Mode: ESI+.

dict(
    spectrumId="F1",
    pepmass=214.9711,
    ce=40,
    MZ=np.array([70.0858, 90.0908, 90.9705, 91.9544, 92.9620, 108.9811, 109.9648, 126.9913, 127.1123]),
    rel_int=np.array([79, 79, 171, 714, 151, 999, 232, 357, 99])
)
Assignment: Reads as inorganic or metal-containing ion. Confidence 0.80. Retention time: 0.8 min.

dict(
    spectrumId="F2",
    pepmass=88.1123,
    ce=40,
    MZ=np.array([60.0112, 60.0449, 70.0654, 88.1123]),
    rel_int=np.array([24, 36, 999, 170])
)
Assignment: Composition C5H14N+; not identified further. The spectrum may be mixed. Retention time: 0.8 min.

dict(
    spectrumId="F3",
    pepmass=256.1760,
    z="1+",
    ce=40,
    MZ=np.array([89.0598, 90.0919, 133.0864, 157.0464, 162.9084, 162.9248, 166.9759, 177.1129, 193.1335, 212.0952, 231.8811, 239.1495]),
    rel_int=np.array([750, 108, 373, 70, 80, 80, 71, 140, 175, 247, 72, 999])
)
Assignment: Likely pentaethylene glycol, OCCOCCOCCOCCOCCO or a close isomer (C10H22O6, [M+NH4]+). Likely class: Organooxygen compounds. Confidence 0.71. Retention time: 0.8 min.
Assigned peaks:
- 89.0598 C4H9O2+
- 133.0864 C6H13O3+
- 177.1129 C8H17O4+
- 239.1495 C10H23O6+
Candidates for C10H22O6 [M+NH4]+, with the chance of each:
- 0.44 pentaethylene glycol, OCCOCCOCCOCCOCCO
- 0.56 not listed

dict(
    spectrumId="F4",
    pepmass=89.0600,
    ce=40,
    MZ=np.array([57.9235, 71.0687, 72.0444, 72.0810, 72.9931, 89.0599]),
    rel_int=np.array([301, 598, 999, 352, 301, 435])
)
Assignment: Ion formula probably C4H9O2+. Retention time: 0.8 min.

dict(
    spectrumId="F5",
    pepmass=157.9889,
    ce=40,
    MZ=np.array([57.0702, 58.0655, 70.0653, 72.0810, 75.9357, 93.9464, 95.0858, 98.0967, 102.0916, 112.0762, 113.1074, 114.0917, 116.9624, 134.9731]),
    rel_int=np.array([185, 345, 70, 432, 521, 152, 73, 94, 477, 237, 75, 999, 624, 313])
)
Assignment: No confident formula. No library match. The spectrum may be mixed. Retention time: 0.9 min.

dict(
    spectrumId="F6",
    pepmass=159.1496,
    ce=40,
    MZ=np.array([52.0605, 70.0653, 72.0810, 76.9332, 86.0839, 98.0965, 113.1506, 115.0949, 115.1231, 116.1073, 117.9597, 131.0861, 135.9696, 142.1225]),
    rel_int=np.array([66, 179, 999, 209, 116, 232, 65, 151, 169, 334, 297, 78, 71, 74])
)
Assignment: Likely formula C8H18N2O ([M+H]+, ion C8H19N2O+). Confidence 0.86. Retention time: 0.8 min.
Assigned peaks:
- 70.0653 C4H8N+
- 72.0810 C4H10N+
- 98.0965 C6H12N+
- 115.1231 C6H15N2+
- 116.1073 C6H14NO+
- 142.1225 C8H16NO+

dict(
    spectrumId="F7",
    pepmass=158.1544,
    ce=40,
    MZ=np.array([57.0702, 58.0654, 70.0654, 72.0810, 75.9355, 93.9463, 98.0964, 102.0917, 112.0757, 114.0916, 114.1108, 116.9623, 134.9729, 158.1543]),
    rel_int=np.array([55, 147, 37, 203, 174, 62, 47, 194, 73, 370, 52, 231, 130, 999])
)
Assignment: Likely formula C9H19NO ([M+H]+, ion C9H20NO+). Confidence 0.89. The spectrum may be mixed. Retention time: 0.8 min.
Assigned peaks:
- 57.0702 C4H9+
- 58.0654 C3H8N+
- 70.0654 C4H8N+
- 72.0810 C4H10N+
- 98.0964 C6H12N+
- 102.0917 C5H12NO+
- 114.0916 C6H12NO+
- 158.1543 C9H20NO+ (precursor)

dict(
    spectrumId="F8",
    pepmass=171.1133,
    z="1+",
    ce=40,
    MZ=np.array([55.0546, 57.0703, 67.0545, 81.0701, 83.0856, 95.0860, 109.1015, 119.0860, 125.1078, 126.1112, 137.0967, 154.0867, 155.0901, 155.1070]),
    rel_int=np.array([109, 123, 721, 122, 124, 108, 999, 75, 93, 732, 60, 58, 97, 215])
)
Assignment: Composition C8H15N2O2+; not identified further. Retention time: 0.8 min.

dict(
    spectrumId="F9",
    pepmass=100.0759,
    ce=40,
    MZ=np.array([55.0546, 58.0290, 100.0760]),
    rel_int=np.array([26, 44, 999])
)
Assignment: Composition C5H10NO+; not identified further. This scan alone may not settle the call. Confidence 0.98. Retention time: 0.8 min.
Assigned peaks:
- 55.0546 C4H7+
- 58.0290 C2H4NO+
- 100.0760 C5H10NO+ (precursor)
Candidates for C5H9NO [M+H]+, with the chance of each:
- 0.26 1-Formylpyrrolidine, O=CN1CCCC1
- 0.07 alpha-Valerolactam, CCCC1NC1=O
- 0.03 1-amino-2-methylcyclopropane-1-carbaldehyde, CC1CC1(N)C=O
- 0.64 not listed

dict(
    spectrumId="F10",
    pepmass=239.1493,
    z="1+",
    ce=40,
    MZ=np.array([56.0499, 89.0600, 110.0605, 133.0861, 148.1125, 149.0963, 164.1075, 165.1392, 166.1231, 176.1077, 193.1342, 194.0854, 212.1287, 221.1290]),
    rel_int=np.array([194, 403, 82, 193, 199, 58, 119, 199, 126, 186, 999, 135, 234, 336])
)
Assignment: Small ions: 166.1231 C10H16NO+, 165.1392 C10H17N2+, 164.1075 C10H14NO+, 133.0861 C6H13O3+, 110.0605 C6H8NO+, 89.0600 C4H9O2+, 56.0499 C3H6N+. Often a marker: 133.0861 (polyethylene glycol unit), 89.0600 (polyethylene glycol unit); isomers are possible. No confident formula. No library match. The spectrum may be mixed. Retention time: 0.8 min.

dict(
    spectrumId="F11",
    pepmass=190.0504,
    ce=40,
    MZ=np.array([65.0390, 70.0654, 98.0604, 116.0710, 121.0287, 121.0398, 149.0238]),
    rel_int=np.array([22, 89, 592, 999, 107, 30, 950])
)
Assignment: Ion formula probably C10H8NO3+. The spectrum may be mixed. Retention time: 0.9 min.

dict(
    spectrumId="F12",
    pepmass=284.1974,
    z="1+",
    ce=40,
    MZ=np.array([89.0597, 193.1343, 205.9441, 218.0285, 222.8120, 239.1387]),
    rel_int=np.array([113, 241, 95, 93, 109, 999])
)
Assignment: Ion formula probably C14H26N3O3+. Confidence 0.57. Retention time: 0.7 min.
Assigned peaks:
- 193.1343 C11H17N2O+
- 239.1387 C12H19N2O3+

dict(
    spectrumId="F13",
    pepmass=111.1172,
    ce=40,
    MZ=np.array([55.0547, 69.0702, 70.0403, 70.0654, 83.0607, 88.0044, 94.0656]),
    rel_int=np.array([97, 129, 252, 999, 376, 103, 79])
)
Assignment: Small ions: 69.0702 C5H9+, 55.0547 C4H7+. No confident formula. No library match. The spectrum may be mixed. Retention time: 0.9 min.

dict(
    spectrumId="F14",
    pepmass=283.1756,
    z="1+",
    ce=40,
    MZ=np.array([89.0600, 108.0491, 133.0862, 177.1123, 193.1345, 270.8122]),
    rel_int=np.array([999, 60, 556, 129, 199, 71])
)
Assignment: Likely Hexaethylene glycol, OCCOCCOCCOCCOCCOCCO or a close isomer (C12H26O7, [M+H]+). Likely class: Organooxygen compounds. Confidence 0.79. Retention time: 0.9 min.
Assigned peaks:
- 89.0600 C4H9O2+
- 133.0862 C6H13O3+
- 177.1123 C8H17O4+
Candidates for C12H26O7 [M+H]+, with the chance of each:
- 0.41 Hexaethylene glycol, OCCOCCOCCOCCOCCOCCO
- 0.59 not listed

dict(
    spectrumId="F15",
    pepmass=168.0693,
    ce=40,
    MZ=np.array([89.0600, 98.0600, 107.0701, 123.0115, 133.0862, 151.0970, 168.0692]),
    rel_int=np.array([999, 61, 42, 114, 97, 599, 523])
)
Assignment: Small ions: 89.0600 C4H9O2+. Often a marker: 89.0600 (polyethylene glycol unit); isomers are possible. No confident formula. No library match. The spectrum may be mixed. Retention time: 0.8 min.

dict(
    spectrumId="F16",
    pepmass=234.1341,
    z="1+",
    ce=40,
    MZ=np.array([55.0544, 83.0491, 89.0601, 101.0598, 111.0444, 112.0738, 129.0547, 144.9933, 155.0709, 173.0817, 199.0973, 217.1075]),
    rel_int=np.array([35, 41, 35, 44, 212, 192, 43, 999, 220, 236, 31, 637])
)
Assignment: Composition C10H20NO5+; not identified further. Confidence 1.00. The spectrum may be mixed. Retention time: 0.8 min.
Assigned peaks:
- 83.0491 C5H7O+
- 101.0598 C5H9O2+
- 111.0444 C6H7O2+
- 129.0547 C6H9O3+
- 155.0709 C8H11O3+
- 173.0817 C8H13O4+
- 217.1075 C10H17O5+

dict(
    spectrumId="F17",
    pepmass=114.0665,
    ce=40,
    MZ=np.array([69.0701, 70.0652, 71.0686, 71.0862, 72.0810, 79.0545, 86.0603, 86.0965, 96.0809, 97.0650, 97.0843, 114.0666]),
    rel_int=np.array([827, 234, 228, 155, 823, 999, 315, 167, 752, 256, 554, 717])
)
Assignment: Ion formula probably C4H8N3O+. The spectrum may be mixed. Retention time: 0.8 min.

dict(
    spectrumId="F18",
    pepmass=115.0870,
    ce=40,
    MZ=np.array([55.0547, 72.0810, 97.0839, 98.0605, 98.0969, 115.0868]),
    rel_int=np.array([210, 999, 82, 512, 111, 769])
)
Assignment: Mass differences fit NH3 to 98.0605, HNCO to 72.0810. Tentative formulas, best first: C5H11N2O+ 0.91. Top candidate: [M+H]+ of C5H10N2O. If C5H11N2O+: peaks explained: 98.0605 C5H8NO+, 72.0810 C4H10N+, 55.0547 C4H7+. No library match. The spectrum may be mixed. Retention time: 0.8 min.

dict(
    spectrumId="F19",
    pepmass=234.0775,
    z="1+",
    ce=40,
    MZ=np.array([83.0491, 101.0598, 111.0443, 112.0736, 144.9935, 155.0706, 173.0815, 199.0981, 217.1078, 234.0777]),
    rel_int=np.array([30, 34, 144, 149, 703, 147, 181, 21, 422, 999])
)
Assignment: Likely formula C7H17NO4S ([M+Na]+, ion C7H17NNaO4S+). Likely class: Organic sulfonic acids and derivatives. Confidence 0.76. Retention time: 0.8 min.
Assigned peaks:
- 83.0491 C5H7O+
- 101.0598 C5H9O2+
- 111.0443 C6H7O2+
- 112.0736 C4H11NNaO+
- 144.9935 C3H6NaO3S+
- 234.0777 C7H17NNaO4S+ (precursor)
Candidates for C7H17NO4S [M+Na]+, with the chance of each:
- 0.35 C[N+](C)(CCO)CCCS(=O)(=O)[O-]
- 0.65 not listed

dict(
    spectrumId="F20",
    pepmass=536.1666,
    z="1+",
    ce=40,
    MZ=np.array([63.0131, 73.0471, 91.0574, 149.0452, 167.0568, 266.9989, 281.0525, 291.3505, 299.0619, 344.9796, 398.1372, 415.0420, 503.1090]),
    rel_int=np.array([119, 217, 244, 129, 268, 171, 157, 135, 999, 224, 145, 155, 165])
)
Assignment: Small ions: 167.0568 C6H7N4O2+, 149.0452 C5H9O5+. No confident formula. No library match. Retention time: 0.7 min.

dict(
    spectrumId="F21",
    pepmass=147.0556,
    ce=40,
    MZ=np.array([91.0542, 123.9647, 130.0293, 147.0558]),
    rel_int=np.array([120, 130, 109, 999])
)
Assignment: Likely formula C8H6N2O ([M+H]+, ion C8H7N2O+). Confidence 0.84. The spectrum may be mixed. Retention time: 0.8 min.
Assigned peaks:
- 91.0542 C7H7+
- 147.0558 C8H7N2O+ (precursor)
Candidates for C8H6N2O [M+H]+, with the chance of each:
- 0.09 3-aminoisoindol-1-one, NC1=NC(=O)c2ccccc21
- 0.08 2-benzofuran-1,3-diimine, N=C1OC(=N)c2ccccc21
- 0.05 2H-phthalazin-1-one, O=c1[nH]ncc2ccccc12
- 0.05 4-quinazolinol, Oc1ncnc2ccccc12
- 0.73 not listed

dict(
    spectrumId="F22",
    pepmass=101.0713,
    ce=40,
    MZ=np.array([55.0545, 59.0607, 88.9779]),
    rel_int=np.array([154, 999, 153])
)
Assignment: Likely formula C4H8N2O ([M+H]+, ion C4H9N2O+). Confidence 0.78. Retention time: 0.9 min.
Assigned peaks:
- 59.0607 C2H7N2+
Candidates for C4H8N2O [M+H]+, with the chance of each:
- 0.11 N-Nitrosopyrrolidine (NPYR), O=NN1CCCC1
- 0.89 not listed

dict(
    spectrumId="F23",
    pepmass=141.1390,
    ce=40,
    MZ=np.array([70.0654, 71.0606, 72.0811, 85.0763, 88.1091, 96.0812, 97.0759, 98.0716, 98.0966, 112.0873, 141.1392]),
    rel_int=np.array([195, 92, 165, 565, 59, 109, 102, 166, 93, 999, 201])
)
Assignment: Likely formula C8H16N2 ([M+H]+, ion C8H17N2+). The spectrum may be mixed. Retention time: 0.8 min.

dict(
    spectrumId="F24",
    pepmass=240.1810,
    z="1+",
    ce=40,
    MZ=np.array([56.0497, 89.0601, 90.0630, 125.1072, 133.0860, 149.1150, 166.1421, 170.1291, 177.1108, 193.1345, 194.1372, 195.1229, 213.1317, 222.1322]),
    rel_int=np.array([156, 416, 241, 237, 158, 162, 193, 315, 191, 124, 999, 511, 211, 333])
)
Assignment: Ion formula probably C10H26NO5+. The call may need more than this one scan. The spectrum may be mixed. Retention time: 0.8 min.

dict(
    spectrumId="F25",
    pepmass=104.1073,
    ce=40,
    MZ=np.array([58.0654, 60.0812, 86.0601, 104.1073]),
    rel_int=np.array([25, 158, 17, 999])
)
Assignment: [M]+ of C5H14NO; a weak lead is Choline, C[N+](C)(C)CCO or something close to it. Likely class: Organonitrogen compounds. Confidence 0.62. The spectrum may be mixed. Retention time: 0.7 min.
Assigned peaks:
- 58.0654 C3H8N+
- 60.0812 C3H10N+
- 104.1073 C5H14NO+ (precursor)
Candidates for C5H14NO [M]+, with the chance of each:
- 0.46 Choline, C[N+](C)(C)CCO
- 0.54 not listed

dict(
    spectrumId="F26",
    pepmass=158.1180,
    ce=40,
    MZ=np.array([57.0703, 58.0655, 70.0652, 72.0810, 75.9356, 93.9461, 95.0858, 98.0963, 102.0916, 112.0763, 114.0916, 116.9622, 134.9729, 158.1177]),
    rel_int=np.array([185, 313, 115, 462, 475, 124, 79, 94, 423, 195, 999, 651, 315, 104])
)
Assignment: Likely formula C8H15NO2 ([M+H]+, ion C8H16NO2+). Confidence 0.70. The spectrum may be mixed. Retention time: 0.8 min.
Assigned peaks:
- 57.0703 C4H9+
- 58.0655 C3H8N+
- 70.0652 C4H8N+
- 72.0810 C4H10N+
- 95.0858 C7H11+
- 98.0963 C6H12N+
- 102.0916 C5H12NO+
- 112.0763 C6H10NO+
- 114.0916 C6H12NO+
- 158.1177 C8H16NO2+ (precursor)

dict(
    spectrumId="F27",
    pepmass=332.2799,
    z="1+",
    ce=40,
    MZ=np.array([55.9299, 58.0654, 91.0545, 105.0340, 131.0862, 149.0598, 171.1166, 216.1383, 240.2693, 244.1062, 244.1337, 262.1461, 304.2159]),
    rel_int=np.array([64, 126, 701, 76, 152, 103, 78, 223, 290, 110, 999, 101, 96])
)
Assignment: Small ions: 131.0862 C10H11+, 91.0545 C7H7+, 58.0654 C3H8N+. Often a marker: 91.0545 (benzyl or tropylium); isomers are possible. No confident formula. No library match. Retention time: 0.9 min.

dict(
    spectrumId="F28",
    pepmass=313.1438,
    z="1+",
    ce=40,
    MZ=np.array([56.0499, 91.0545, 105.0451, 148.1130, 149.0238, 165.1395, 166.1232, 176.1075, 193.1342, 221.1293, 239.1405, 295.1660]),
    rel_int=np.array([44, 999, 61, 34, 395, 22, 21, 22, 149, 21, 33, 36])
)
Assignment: Small ions: 105.0451 C6H5N2+, 91.0545 C7H7+. Often a marker: 91.0545 (benzyl or tropylium); isomers are possible. No confident formula. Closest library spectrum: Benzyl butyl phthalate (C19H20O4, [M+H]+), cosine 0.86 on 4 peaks; too weak to name it. Retention time: 0.8 min.

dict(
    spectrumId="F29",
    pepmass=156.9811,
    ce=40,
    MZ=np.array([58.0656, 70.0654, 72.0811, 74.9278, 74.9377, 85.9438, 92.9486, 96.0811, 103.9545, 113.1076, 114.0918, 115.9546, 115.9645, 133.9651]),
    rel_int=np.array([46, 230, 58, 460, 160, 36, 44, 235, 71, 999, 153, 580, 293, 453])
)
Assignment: No confident formula. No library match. The spectrum may be mixed. Retention time: 0.8 min.

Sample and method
Acquired on: Thermo Q Exactive HF-X Orbitrap
Preparation in this study: Serum extracted with 10 volumes ice-cold 80% methanol with 13C6-hippuric acid internal standard; HILIC (SeQuant ZIC-pHILIC) LC-MS on Q Exactive HF-X, full MS with polarity switching; pooled QC with data-dependent MS/MS.
Run type: pooled QC
Method: positive ion data-dependent MS/MS
Sample: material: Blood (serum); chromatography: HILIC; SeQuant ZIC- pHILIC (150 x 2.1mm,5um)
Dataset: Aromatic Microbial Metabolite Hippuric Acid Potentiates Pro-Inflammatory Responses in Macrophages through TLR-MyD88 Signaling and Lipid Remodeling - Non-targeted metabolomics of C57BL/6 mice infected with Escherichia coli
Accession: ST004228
